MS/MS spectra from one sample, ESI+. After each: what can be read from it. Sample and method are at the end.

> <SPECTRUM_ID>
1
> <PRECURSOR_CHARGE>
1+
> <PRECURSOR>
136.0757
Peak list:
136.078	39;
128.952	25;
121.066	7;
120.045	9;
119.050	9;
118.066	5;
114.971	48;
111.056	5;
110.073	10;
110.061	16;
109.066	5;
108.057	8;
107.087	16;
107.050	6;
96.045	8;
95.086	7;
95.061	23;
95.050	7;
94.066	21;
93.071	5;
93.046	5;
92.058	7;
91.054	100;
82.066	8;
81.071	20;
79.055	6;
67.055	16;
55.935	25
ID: Ion formula probably C8H10NO+. Possibly formed in the source. RT 1.7 min.
Peak assignments: 67.055 = C5H7+ loss of C3H3NO; 79.055 = C6H7+ loss of C2H3NO; 81.071 = C6H9+ loss of C2HNO; 82.066 = C5H8N+ loss of C3H2O; 91.054 = C7H7+ loss of CH3NO; 93.071 = C7H9+ loss of HNCO; 94.066 = C6H8N+ loss of C2H2O; 95.050 = C6H7O+ loss of C2H3N; 96.045 = C5H6NO+ loss of C3H4; 107.050 = C7H7O+ loss of CH3N; 109.066 = C7H9O+ loss of HCN; 118.066 = C8H8N+ loss of H2O; 119.050 = C8H7O+ loss of NH3; 120.045 = C7H6NO+ loss of CH4

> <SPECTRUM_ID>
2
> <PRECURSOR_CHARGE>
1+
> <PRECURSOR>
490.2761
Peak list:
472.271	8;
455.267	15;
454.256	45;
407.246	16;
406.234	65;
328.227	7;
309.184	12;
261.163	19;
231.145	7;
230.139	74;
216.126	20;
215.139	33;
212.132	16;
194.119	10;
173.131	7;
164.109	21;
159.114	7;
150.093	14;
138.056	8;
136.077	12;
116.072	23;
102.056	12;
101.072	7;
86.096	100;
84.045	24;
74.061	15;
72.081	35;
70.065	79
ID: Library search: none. Formula: undetermined. Mass differences fit 2 H2O to 454.256. Fragments with one fitting formula: 136.077 C8H10NO+, 102.056 C4H8NO2+, 101.072 C4H9N2O+, 86.096 C5H12N+, 84.045 C4H6NO+, 74.061 C3H8NO+, 72.081 C4H10N+, 70.065 C4H8N+. Possible markers: 86.096 (leucine or isoleucine immonium), 84.045 (glutamate or glutamine fragment), 70.065 (proline immonium). RT 2.0 min.

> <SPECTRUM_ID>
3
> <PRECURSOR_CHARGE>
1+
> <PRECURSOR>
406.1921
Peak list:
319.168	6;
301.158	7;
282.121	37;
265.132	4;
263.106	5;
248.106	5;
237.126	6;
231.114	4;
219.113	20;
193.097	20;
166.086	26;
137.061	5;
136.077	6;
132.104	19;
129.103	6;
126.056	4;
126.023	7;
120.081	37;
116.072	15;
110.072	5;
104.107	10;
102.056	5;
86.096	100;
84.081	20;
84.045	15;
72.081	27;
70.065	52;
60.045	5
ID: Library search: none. Formula: undetermined. Fragments with one fitting formula: 129.103 C6H13N2O+, 120.081 C8H10N+, 104.107 C5H14NO+, 86.096 C5H12N+, 84.081 C5H10N+, 84.045 C4H6NO+, 72.081 C4H10N+, 70.065 C4H8N+, 60.045 C2H6NO+. Possible markers: 120.081 (phenylalanine immonium), 86.096 (leucine or isoleucine immonium), 84.081 (lysine or pipecolate immonium). RT 2.4 min.

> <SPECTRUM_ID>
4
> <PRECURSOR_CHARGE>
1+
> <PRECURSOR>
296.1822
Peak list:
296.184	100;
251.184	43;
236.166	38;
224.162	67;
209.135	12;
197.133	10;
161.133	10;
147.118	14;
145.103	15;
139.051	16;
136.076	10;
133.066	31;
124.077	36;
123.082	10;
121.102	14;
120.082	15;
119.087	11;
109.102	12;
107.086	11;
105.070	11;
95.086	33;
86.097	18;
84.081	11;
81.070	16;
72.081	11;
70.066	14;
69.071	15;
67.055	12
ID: Ion C14H27NNaO4+, likely [M+Na]+ of C14H27NO4; structure open. Likely class: Carboxylic acids and derivatives. This ion alone may not settle the call. RT 2.8 min.
Peak assignments: 67.055 = C5H7+; 69.071 = C5H9+; 70.066 = C4H8N+; 72.081 = C4H10N+; 81.070 = C6H9+; 84.081 = C5H10N+; 86.097 = C5H12N+; 95.086 = C7H11+; 105.070 = C8H9+; 107.086 = C8H11+; 109.102 = C8H13+; 119.087 = C9H11+; 121.102 = C9H13+; 123.082 = C8H11O+; 136.076 = C8H10NO+; 161.133 = C12H17+; 224.162 = C11H23NNaO2+ loss of C3H4O2; 236.166 = C14H22NO2+ loss of H5NaO2; 296.184 = C14H27NNaO4+ precursor

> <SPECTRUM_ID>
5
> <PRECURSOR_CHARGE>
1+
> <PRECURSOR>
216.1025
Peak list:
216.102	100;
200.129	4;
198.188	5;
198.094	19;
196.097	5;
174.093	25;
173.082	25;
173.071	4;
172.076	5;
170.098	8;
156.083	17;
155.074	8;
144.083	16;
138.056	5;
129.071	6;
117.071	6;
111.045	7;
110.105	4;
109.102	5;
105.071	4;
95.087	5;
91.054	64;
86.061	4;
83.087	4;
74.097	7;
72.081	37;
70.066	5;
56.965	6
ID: Composition C13H14NO2+; not identified further. RT 3.0 min.

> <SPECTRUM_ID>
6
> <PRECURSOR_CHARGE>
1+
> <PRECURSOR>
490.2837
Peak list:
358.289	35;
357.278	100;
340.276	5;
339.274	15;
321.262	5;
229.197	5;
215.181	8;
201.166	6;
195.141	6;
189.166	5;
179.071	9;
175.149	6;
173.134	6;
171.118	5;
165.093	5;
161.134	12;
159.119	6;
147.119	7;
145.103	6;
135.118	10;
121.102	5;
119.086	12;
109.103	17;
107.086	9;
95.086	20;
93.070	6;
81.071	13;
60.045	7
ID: Ion C24H44NO7S+, likely [M+NH4]+ of C24H40O7S; structure open. RT 4.5 min.

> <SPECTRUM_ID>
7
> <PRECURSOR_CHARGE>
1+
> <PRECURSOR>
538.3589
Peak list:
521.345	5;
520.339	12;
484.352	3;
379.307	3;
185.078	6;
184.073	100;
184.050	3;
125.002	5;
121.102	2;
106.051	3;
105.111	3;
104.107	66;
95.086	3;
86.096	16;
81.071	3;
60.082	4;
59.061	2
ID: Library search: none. Formula: undetermined. Fragments with one fitting formula: 104.107 C5H14NO+, 86.096 C5H12N+. Possible markers: 104.107 (choline). RT 4.5 min.

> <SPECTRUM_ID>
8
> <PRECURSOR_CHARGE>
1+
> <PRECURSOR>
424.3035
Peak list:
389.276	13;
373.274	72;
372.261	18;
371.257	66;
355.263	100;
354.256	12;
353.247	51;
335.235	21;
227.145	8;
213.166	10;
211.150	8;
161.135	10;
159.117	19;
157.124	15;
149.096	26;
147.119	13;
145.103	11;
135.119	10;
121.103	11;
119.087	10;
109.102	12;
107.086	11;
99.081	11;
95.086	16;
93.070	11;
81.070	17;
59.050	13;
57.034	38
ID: Composition C24H42NO5+; not identified further. Likely class: Steroids and steroid derivatives. RT 4.6 min.
Peak assignments: 57.034 = C3H5O+; 59.050 = C3H7O+; 81.070 = C6H9+; 93.070 = C7H9+; 95.086 = C7H11+; 99.081 = C6H11O+; 107.086 = C8H11+; 109.102 = C8H13+; 119.087 = C9H11+; 149.096 = C10H13O+; 159.117 = C12H15+; 227.145 = C16H19O+; 335.235 = C24H31O+ loss of H11NO4; 353.247 = C24H33O2+ loss of H9NO3; 354.256 = C24H34O2+•; 371.257 = C24H35O3+ loss of 2 H2O + NH3

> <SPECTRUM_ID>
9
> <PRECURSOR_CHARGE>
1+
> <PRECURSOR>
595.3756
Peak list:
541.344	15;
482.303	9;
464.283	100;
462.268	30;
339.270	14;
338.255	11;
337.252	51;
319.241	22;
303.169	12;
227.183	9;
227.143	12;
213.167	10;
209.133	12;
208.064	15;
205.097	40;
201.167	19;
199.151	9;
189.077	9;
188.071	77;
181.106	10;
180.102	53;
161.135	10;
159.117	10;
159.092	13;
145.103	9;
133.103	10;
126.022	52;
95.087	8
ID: Tentatively Trp-CA, CC(CCC(=O)NC(Cc1c[nH]c2ccccc12)C(=O)O)C1CCC2C3C(O)CC4CC(O)CCC4(C)C3CC(O)C12C or a related isomer (C35H50N2O6, [M+H]+). Likely class: Steroids and steroid derivatives. This scan alone may not settle the call. RT 4.6 min.
Peak assignments: 95.087 = C7H11+; 159.092 = C10H11N2+; 159.117 = C12H15+; 180.102 = C10H14NO2+; 188.071 = C11H10NO2+; 205.097 = C11H13N2O2+; 208.064 = C13H8N2O+•; 209.133 = C16H17+; 227.143 = C16H19O+; 303.169 = C17H23N2O3+; 319.241 = C24H31+; 337.252 = C24H33O+; 339.270 = C24H35O+; 462.268 = C32H34N2O+•; 464.283 = C32H36N2O+•; 482.303 = C33H40NO2+; 541.344 = C35H45N2O3+ loss of 3 H2O
Ranked candidates for C35H50N2O6 [M+H]+: Trp-CA, CC(CCC(=O)NC(Cc1c[nH]c2ccccc12)C(=O)O)C1CCC2C3C(O)CC4CC(O)CCC4(C)C3CC(O)C12C: 17%; none of these: 83%

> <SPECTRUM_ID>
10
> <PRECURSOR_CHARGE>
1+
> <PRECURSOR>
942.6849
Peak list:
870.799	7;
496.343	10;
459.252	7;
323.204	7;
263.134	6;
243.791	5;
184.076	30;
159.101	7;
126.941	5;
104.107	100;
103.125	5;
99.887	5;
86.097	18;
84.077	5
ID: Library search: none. Formula: undetermined. Fragments with one fitting formula: 104.107 C5H14NO+, 86.097 C5H12N+. Possible markers: 104.107 (choline). RT 5.2 min.

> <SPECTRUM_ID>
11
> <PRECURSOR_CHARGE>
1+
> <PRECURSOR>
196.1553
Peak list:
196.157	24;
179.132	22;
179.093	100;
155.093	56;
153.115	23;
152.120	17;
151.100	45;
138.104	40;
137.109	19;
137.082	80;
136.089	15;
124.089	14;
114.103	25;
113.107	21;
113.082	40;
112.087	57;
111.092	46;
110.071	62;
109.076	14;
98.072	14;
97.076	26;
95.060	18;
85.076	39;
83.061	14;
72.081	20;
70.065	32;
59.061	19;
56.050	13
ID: Ion formula probably C9H18N5+. RT 6.0 min.
Peak assignments: 56.050 = C3H6N+; 59.061 = C2H7N2+; 70.065 = C4H8N+; 72.081 = C4H10N+; 83.061 = C4H7N2+; 85.076 = C4H9N2+; 95.060 = C5H7N2+; 97.076 = C5H9N2+ loss of C4H9N3; 98.072 = C4H8N3+ loss of C5H10N2; 109.076 = C6H9N2+ loss of C3H9N3; 110.071 = C5H8N3+ loss of C4H10N2; 111.092 = C6H11N2+ loss of C3H7N3; 112.087 = C5H10N3+ loss of C4H8N2; 113.082 = C4H9N4+ loss of C5H9N; 113.107 = C6H13N2+ loss of C3H5N3; 114.103 = C5H12N3+ loss of C4H6N2; 137.082 = C6H9N4+ loss of C3H9N; 196.157 = C9H18N5+ precursor

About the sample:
Species: Mus musculus
MS platform: Q-Exactive
Preparation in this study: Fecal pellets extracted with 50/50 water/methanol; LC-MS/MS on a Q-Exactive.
Run details: dose: 8 weeks; material: feces; time: collection 14; medium: high-fat diet; latitude and longitude as deposited: 32.84 N, 117.26 W; genotype: LDLR knockout; treatment: room air control; cage: 4; setting: On counter; extract: 50/50 water/methanol
Title: Mouse Fecal Metabolites
